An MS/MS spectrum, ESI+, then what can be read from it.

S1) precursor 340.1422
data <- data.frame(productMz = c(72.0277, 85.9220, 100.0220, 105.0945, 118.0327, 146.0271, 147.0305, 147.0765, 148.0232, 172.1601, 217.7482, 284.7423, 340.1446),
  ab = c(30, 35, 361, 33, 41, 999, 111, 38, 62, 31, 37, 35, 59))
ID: Ranked ion formulas (unconfirmed): C13H26NO7S+ (49% of fragment height). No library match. RT = 63 s

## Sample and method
Organism or sample type: Homo sapiens
Mass spectrometer: Q Exactive
Study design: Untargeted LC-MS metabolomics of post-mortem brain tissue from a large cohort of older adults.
Material: brain tissue
Title: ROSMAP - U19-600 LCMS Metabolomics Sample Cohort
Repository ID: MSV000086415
